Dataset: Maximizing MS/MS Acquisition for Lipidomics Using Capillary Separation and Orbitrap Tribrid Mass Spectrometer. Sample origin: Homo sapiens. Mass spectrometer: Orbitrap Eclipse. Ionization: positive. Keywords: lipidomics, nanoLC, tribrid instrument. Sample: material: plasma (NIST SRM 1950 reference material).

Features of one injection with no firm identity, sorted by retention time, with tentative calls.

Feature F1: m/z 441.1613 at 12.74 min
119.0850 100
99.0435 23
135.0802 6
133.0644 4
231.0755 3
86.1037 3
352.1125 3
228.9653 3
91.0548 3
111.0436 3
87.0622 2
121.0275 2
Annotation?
Small ions: 135.0802 C9H11O+, 119.0850 C9H11+, 99.0435 C5H7O2+.

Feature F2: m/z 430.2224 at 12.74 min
133.0643 100 C9H9O+
119.0851 24 C9H11+
98.9838 17
120.0884 12
151.0750 5 C9H11O2+
129.0540 4 C6H9O3+
135.0797 4 C9H11O+
279.1213 3
208.9523 3
210.9492 2
147.0654 2
107.0851 2
111.0438 2
69.0334 2
73.0467 2
109.9610 1
330.8255 1
150.1011 1
Best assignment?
Likely formula C24H28O6 ([M+NH4]+, ion C24H32NO6+). A better scan would help confirm this.

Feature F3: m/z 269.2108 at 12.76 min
99.0439 100 C5H7O2+
69.0697 25 C5H9+
55.0178 24 C3H3O+
109.1009 22 C8H13+
95.0853 19 C7H11+
57.0698 17 C4H9+
123.1167 15 C9H15+
83.0854 13 C6H11+
81.0697 12 C6H9+
71.0854 9 C5H11+
55.0542 9 C4H7+
149.1324 9 C11H17+
107.0854 8 C8H11+
121.1013 8 C9H13+
97.1011 8 C7H13+
181.0856 8
137.1325 6 C10H17+
135.1164 6 C10H15+
Which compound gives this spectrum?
Likely formula C16H28O3 ([M+H]+, ion C16H29O3+).

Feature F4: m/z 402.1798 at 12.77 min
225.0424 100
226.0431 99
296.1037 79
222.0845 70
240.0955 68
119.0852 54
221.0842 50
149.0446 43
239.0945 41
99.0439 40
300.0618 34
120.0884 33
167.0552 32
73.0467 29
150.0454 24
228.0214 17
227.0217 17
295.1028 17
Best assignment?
Small ions: 119.0852 C9H11+, 99.0439 C5H7O2+.

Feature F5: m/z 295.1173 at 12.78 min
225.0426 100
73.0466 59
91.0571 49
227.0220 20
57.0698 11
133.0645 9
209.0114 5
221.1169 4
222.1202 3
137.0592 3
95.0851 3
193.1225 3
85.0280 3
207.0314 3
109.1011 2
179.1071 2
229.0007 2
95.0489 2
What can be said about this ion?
Reads as siloxane background ion.

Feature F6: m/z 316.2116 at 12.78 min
216.1227 100 C10H18NO4+
102.0912 58 C5H12NO+
176.0915 28 C7H14NO4+
316.2119 22 C16H30NO5+ (precursor)
123.1170 20 C9H15+
159.0654 17 C7H11O4+
85.0648 12 C5H9O+
57.0699 12 C4H9+
81.0698 12 C6H9+
84.0805 9 C5H10N+
55.0178 9 C3H3O+
121.1012 8 C9H13+
149.0576 7
67.0540 7 C5H7+
184.0355 7
115.0386 7 C5H7O3+
249.9759 6
97.1009 6 C7H13+
Annotation?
Tentatively COC(=O)CCC(=O)OCCN1C(C)(C)CC(O)CC1(C)C or a related isomer (C16H29NO5, [M+H]+).
Ranked candidates for C16H29NO5 [M+H]+: 37% COC(=O)CCC(=O)OCCN1C(C)(C)CC(O)CC1(C)C; 6% C=C(CC(=O)OC)OOCCN1C(C)(C)CC(O)CC1(C)C; 3% COC(=O)CCC(=O)OCCN1C(C)(C)CCC(O)C1(C)C; 54% other

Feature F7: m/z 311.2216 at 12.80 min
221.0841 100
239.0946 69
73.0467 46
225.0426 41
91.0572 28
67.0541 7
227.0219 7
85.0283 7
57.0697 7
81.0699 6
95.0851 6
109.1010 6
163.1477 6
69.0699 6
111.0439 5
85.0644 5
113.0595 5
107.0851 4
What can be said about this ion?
Reads as siloxane background ion.

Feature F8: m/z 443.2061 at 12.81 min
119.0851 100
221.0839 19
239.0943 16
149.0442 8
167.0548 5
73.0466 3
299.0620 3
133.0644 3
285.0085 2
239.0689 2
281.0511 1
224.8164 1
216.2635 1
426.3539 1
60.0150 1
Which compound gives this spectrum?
Small ions: 149.0442 C5H9O5+, 119.0851 C9H11+. Candidate ion formulas, none certain: C17H35N2O9S+ (score 0.09, explains 72%).

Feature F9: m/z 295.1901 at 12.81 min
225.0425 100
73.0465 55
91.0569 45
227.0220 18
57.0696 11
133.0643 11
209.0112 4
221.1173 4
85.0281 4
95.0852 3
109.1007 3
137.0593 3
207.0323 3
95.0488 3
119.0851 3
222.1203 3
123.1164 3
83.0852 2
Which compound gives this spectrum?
Reads as siloxane background ion.

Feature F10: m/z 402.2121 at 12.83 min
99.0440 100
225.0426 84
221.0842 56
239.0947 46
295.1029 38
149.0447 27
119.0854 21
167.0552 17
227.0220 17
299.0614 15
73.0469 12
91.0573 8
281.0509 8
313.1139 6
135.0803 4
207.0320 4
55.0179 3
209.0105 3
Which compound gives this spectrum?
Reads as siloxane background ion.

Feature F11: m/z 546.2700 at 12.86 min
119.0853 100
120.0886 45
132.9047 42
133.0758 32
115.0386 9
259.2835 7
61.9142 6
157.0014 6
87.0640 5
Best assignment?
Small ions: 133.0758 C8H9N2+, 119.0853 C9H11+, 115.0386 C5H7O3+.

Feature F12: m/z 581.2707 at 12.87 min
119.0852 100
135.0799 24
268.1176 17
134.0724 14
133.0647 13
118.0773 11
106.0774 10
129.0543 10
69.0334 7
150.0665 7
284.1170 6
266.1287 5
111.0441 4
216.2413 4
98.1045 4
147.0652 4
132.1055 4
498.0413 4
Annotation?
Small ions: 135.0799 C9H11O+, 129.0543 C6H9O3+, 119.0852 C9H11+, 69.0334 C4H5O+.

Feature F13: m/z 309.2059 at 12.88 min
85.0282 100 C4H5O2+
115.0386 88 C5H7O3+
59.0490 76 C3H7O+
221.1167 52 C13H17O3+ loss of C5H12O
123.0237 39
57.0697 25 C4H9+
175.1112 23 C12H15O+
193.1217 15 C12H17O2+
57.0334 11 C3H5O+
95.0853 10 C7H11+
87.0439 9 C4H7O2+
203.1064 9
165.0541 9 C9H9O3+
81.0696 9 C6H9+
207.1015 9 C12H15O3+
161.0958 9 C11H13O+
109.1008 7 C8H13+
133.1014 6 C10H13+
What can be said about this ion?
Likely formula C18H28O4 ([M+H]+, ion C18H29O4+).

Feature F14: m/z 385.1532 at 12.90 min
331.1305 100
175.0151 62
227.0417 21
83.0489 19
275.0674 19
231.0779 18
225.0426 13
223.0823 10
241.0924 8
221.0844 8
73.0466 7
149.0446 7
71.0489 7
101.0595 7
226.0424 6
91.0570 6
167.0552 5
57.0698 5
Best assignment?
Small ions: 101.0595 C5H9O2+, 83.0489 C5H7O+, 71.0489 C4H7O+, 57.0698 C4H9+.

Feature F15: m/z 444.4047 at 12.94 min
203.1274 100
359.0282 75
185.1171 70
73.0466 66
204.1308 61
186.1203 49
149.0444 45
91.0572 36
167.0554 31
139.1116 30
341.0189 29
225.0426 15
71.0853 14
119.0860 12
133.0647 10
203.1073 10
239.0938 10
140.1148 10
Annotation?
Likely formula C26H50O4 ([M+NH4]+, ion C26H54NO4+). Some main peaks are unassigned, so the spectrum may be mixed.

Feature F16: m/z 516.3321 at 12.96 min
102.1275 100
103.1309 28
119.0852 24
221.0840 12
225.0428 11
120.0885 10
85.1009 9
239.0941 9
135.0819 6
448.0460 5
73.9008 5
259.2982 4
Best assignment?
Small ions: 119.0852 C9H11+, 102.1275 C6H16N+, 85.1009 C6H13+.

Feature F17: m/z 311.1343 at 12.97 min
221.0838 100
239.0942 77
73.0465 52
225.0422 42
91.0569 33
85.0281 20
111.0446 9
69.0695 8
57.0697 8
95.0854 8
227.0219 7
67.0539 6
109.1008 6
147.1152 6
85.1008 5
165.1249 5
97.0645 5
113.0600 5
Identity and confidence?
Reads as siloxane background ion.

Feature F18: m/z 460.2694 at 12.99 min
119.0851 100 C9H11+
149.0443 26 C5H9O5+
225.0425 26
226.0430 21
135.0801 17 C9H11O+
222.0847 16
239.0950 15
240.0952 15
167.0550 15 C5H11O6+
300.0625 15
221.0840 14
150.0447 12
216.1227 12 C10H18NO4+
73.0467 10
299.0613 10
246.1324 9 C11H20NO5+
282.0514 8
120.0882 7
Annotation?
Tentative composition C26H38NO6+.

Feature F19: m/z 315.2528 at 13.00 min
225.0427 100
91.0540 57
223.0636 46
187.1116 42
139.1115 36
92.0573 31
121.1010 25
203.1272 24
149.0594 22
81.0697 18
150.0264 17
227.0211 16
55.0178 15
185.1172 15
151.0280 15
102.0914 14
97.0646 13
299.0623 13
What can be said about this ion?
Small ions: 139.1115 C9H15O+, 102.0914 C5H12NO+, 97.0646 C6H9O+, 91.0540 C7H7+, 81.0697 C6H9+, 55.0178 C3H3O+. Often a marker: 91.0540 (benzyl or tropylium); isomers are possible.

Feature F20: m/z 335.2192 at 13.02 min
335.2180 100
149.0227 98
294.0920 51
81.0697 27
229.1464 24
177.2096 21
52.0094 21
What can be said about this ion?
Tentative composition C18H32NaO4+. Another ion of the same compound would help confirm this.

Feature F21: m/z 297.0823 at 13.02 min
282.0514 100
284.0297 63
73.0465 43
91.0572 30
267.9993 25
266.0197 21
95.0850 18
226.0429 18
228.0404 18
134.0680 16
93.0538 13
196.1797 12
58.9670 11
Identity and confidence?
Small ions: 95.0850 C7H11+, 93.0538 C3H9O3+.

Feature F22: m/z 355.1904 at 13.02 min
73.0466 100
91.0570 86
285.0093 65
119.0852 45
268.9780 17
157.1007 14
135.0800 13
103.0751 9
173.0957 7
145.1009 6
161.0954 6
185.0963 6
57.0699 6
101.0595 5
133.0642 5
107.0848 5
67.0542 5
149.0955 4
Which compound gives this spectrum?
Reads as siloxane background ion.

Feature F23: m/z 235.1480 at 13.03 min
57.0697 100 C4H9+
91.0538 73 C7H7+
179.1061 55
105.0695 22 C8H9+
123.0436 6
95.0853 5 C7H11+
157.1004 5 C12H13+ loss of C6H6
81.0698 4 C6H9+
119.0852 4 C9H11+
109.1007 3
69.0698 3
45.0335 3
83.0853 2
123.1166 2
133.1009 2
143.0843 2
110.9069 2
151.0774 2
Which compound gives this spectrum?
Tentative composition C18H19+.

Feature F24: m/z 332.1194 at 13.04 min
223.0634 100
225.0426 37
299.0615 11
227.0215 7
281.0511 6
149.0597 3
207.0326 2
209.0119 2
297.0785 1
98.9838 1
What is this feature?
Reads as siloxane background ion.

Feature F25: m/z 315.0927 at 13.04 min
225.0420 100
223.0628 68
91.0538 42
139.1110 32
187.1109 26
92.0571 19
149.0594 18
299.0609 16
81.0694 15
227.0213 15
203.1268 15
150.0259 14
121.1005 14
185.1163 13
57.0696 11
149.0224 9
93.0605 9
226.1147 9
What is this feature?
Reads as siloxane background ion.
